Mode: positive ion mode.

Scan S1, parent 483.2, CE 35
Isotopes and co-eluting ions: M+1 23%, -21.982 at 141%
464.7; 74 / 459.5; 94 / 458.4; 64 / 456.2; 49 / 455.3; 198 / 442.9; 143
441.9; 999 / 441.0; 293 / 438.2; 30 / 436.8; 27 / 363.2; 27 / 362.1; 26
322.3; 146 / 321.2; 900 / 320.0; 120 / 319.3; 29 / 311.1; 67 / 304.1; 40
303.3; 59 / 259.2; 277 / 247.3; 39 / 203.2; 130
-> Tentative composition C24H35O10+. The call may need more than this one scan. Retention 2913 s.

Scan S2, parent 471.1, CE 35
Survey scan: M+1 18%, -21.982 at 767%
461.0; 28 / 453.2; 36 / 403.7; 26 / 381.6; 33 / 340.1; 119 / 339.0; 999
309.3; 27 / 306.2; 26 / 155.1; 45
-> Tentative composition C21H20NaO11+. Another ion of the same compound would help confirm this. Retention 2482 s.

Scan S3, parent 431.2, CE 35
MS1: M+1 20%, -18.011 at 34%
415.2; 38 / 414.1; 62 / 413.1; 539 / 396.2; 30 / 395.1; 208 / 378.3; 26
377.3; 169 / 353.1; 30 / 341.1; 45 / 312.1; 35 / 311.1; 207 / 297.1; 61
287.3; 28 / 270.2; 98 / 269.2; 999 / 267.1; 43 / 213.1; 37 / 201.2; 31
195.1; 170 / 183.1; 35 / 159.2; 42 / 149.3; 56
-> Tentative composition C21H35O9+. The call may need more than this one scan. Retention 2804 s.

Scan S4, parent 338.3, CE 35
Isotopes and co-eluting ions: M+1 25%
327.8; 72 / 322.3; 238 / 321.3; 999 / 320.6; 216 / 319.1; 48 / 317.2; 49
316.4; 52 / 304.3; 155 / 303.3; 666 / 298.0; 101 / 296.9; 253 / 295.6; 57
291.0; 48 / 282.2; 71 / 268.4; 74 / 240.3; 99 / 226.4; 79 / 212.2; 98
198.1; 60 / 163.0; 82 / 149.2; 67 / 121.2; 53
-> Tentative composition C22H44NO+. The call may need more than this one scan. Retention 3004 s.

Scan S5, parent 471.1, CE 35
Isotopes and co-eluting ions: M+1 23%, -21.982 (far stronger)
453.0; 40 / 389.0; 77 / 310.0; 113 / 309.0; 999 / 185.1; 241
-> Tentative composition C21H20NaO11+. Another ion of the same compound would help confirm this. Retention 2427 s.

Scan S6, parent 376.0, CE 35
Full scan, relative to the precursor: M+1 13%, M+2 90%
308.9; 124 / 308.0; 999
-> The ion is C15H17Cl3N3O2+. This scan alone may not settle the call. Retention 3019 s.

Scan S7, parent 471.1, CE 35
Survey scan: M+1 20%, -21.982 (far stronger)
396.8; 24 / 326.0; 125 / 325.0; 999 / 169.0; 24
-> The ion is C21H20NaO11+. Another ion of the same compound would help confirm this. Retention 2454 s.

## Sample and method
Species named by the depositors: Lotus japonicus
Acquired on: LTQ-FT (Thermo Fisher Scientific)
Sample metadata: organism: Lotus japonicus; ecotype: B-129; tissue: flower
Dataset: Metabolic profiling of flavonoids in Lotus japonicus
